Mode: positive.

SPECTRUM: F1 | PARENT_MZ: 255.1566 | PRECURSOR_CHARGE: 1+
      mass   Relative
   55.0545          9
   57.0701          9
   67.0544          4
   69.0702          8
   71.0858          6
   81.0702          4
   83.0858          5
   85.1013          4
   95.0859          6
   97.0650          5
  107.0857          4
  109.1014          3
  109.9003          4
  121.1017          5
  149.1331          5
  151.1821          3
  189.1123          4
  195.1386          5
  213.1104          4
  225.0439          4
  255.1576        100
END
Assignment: Likely formula C12H24O4 ([M+Na]+, ion C12H24NaO4+). A better scan would help confirm this. The spectrum may be mixed. RT 546 s. CE 35.
Peaks: 55.0545 = C4H7+; 57.0701 = C4H9+; 67.0544 = C5H7+; 69.0702 = C5H9+; 71.0858 = C5H11+; 81.0702 = C6H9+; 83.0858 = C6H11+; 85.1013 = C6H13+; 95.0859 = C7H11+; 97.0650 = C6H9O+; 107.0857 = C8H11+; 109.1014 = C8H13+; 121.1017 = C9H13+; 149.1331 = C11H17+; 189.1123 = C9H17O4+; 195.1386 = C12H19O2+; 213.1104 = C9H18NaO4+; 255.1576 = precursor

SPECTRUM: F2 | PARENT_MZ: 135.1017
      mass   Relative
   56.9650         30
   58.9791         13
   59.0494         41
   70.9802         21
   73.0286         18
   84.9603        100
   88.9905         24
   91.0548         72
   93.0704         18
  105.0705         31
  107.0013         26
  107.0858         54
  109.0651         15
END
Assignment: Tentative composition C6H15O3+. Much of the strong signal is not assigned to this ion. The spectrum may be mixed. RT 546 s. CE 35.

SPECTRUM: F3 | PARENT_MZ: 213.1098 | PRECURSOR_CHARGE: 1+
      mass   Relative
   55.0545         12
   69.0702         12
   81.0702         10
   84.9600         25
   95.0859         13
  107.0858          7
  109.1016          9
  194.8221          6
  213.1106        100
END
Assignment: Likely formula C9H18O4 ([M+Na]+, ion C9H18NaO4+). Another ion of the same compound would help confirm this. RT 547 s. CE 35.
Peaks: 55.0545 = C4H7+; 69.0702 = C5H9+; 81.0702 = C6H9+; 95.0859 = C7H11+; 107.0858 = C8H11+; 109.1016 = C8H13+; 213.1106 = precursor

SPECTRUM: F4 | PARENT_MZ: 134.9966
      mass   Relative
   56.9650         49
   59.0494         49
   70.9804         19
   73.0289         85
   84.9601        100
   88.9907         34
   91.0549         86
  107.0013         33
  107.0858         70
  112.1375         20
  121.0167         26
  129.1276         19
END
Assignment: Reads as metal adduct ion. A better scan would help confirm this. The spectrum may be mixed. RT 548 s. CE 35.

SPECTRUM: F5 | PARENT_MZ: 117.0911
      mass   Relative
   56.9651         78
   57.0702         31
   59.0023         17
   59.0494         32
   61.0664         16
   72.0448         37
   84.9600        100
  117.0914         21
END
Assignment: Tentative composition C6H13O2+. A better scan would help confirm this. Much of the strong signal is not assigned to this ion. The spectrum may be mixed. RT 548 s. CE 35.

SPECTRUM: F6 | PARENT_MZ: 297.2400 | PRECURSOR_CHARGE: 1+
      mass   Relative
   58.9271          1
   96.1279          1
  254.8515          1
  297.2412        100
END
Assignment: Ion formula C16H34NaO3+; adduct and structure open. Another ion of the same compound would help confirm this. RT 549 s. CE 35.

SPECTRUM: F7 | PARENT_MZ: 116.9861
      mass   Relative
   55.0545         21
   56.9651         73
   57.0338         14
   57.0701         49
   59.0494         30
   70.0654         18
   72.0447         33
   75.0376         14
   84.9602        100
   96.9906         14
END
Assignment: Reads as inorganic or metal-containing ion. A better scan would help confirm this. RT 549 s. CE 35.

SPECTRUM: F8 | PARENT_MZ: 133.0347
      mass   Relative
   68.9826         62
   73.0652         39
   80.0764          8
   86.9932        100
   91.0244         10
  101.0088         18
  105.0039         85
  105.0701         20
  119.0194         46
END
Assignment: Probably not a sample metabolite as such: magnesium adduct ion, MgC3H9O4+. The spectrum may be mixed. RT 550 s. CE 35.

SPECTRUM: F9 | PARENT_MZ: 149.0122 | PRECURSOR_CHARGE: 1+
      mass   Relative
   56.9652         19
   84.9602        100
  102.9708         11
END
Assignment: Probably not a sample metabolite as such: calcium adduct ion, CaC3H9O4+. The spectrum may be mixed. RT 550 s. CE 35.

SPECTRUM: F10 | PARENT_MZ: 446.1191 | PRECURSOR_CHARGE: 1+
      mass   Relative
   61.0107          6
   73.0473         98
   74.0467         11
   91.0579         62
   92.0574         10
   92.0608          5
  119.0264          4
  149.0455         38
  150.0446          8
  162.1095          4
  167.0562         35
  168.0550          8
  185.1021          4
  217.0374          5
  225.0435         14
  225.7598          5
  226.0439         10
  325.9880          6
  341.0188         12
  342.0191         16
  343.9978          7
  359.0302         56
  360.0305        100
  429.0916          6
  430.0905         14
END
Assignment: Reads as siloxane background ion. RT 550 s. CE 35.

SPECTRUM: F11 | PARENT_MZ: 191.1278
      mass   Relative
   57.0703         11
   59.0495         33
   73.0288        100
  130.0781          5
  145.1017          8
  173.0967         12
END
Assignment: Likely formula C9H18O4 ([M+H]+, ion C9H19O4+). RT 550 s. CE 35.
Structure candidates for C9H18O4 [M+H]+, most likely first: 2-(2-butoxyethoxy)ethyl formate, CCCCOCCOCCOC=O 25%; other 75%
Peaks: 57.0703 = C4H9+; 59.0495 = C3H7O+; 73.0288 = C3H5O2+

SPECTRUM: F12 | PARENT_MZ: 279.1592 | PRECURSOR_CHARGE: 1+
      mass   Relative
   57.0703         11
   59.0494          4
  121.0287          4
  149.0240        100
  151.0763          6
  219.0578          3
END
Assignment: [M+H]+ of C16H22O4; probably Dibutyl phthalate, CCCCOC(=O)c1ccccc1C(=O)OCCCC or a near isomer. Class: Benzene and substituted derivatives. RT 551 s. CE 35.
Structure candidates for C16H22O4 [M+H]+, most likely first: Dibutyl phthalate, CCCCOC(=O)c1ccccc1C(=O)OCCCC 82%; Diisobutyl phthalate, CC(C)COC(=O)c1ccccc1C(=O)OCC(C)C 6%; other 12%
Peaks: 57.0703 = C4H9+; 59.0494 = C3H7O+; 149.0240 = C8H5O3+; 151.0763 = C9H11O2+

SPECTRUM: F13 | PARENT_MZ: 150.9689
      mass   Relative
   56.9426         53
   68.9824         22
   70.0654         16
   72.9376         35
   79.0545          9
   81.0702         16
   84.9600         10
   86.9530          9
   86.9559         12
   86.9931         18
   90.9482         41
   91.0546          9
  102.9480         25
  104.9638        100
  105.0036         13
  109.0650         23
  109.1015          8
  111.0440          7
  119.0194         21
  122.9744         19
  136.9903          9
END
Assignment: Reads as inorganic or metal-containing ion. RT 552 s. CE 35.

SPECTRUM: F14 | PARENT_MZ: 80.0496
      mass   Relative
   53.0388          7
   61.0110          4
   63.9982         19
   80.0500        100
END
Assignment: Tentative composition C5H6N+. RT 552 s. CE 35.

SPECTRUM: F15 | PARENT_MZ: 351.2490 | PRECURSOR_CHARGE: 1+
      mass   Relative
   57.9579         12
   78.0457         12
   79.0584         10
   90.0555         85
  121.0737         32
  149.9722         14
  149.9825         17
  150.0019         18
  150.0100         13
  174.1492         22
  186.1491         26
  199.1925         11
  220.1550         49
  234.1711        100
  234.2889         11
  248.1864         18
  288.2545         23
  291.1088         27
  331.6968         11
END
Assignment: Tentative composition C16H35N2O6+. A better scan would help confirm this. RT 552 s. CE 35.
Peaks: 90.0555 = C3H8NO2+; 174.1492 = C9H20NO2+; 186.1491 = C10H20NO2+; 220.1550 = C10H22NO4+; 234.1711 = C11H24NO4+; 248.1864 = C12H26NO4+

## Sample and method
Source: Vibrio cholerae
Acquired on: Thermo Fusion Orbitrap
Method: rp pos
Material: bacterial cells
Strain: N16961 background
This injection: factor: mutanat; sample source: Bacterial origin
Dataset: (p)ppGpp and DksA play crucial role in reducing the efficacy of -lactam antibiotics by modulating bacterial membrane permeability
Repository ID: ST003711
